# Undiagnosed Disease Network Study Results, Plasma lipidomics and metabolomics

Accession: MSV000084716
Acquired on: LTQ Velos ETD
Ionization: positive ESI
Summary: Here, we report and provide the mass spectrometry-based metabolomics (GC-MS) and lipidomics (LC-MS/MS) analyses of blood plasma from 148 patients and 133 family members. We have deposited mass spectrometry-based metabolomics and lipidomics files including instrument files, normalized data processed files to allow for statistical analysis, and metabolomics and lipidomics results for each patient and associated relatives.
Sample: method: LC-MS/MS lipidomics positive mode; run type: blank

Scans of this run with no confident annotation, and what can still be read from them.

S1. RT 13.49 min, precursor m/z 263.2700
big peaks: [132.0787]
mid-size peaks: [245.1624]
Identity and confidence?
Ion formula probably C14H35N2O2+. A better scan would help confirm this. Some main peaks are unassigned, so the spectrum may be mixed.

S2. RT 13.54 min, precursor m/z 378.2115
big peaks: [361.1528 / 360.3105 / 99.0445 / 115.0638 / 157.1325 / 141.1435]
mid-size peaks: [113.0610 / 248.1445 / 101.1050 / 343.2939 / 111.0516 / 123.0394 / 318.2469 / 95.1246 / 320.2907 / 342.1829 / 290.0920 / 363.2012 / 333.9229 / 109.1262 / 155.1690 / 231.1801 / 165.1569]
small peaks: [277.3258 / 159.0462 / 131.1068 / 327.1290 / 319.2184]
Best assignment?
Ion formula probably C17H32NO8+. A better scan would help confirm this.

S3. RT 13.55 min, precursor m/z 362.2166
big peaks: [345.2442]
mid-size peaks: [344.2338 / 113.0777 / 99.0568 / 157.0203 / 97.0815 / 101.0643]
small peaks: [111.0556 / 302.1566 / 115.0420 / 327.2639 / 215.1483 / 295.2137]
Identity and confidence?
Ion formula C17H32NO7+; adduct and structure open. A better scan would help confirm this.

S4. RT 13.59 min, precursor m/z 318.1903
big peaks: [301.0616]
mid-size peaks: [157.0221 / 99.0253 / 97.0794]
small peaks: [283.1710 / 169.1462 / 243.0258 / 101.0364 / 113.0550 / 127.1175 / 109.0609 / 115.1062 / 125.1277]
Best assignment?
Ion formula C15H28NO6+; adduct and structure open. A better scan would help confirm this. Some main peaks are unassigned, so the spectrum may be mixed.

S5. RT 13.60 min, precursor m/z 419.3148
big peaks: [149.0231 [C8H5O3+]]
mid-size peaks: [360.8391]
small peaks: [123.0807 [C8H11O+] / 123.1167 [C9H15+] / 401.3050 [C26H41O3+ (loss of H2O)] / 97.0646 [C6H9O+]]
What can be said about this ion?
Ion C26H43O4+, likely [M+H]+ of C26H42O4; structure open.
Structure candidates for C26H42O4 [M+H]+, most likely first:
- 0.30 Diisononyl phthalate, CC(C)CCCCCCOC(=O)c1ccccc1C(=O)OCCCCCCC(C)C
- 0.04 Octyl decyl phthalate, CCCCCCCCCCOC(=O)c1ccccc1C(=O)OCCCCCCCC
- 0.66 other

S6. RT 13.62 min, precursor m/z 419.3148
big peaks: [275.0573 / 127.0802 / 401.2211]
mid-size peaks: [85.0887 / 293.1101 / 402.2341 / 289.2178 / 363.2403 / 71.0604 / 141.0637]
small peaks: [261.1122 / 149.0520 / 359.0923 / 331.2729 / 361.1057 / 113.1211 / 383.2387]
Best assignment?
Ion formula C26H43O4+; adduct and structure open. A better scan would help confirm this. Some main peaks are unassigned, so the spectrum may be mixed.

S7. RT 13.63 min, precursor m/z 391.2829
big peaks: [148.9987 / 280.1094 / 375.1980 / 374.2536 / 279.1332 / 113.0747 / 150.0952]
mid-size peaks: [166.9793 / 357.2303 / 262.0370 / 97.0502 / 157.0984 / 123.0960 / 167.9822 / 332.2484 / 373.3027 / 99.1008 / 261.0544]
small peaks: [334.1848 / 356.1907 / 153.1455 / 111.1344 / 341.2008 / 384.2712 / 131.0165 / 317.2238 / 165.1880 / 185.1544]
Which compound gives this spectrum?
Ion formula probably C24H39O4+. A better scan would help confirm this. Some main peaks are unassigned, so the spectrum may be mixed.

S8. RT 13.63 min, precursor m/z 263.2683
big peaks: [132.1380 [C7H18NO+ (loss of C7H17NO)]]
small peaks: [104.9919 / 245.1527]
Which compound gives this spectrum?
Ion formula probably C14H35N2O2+.
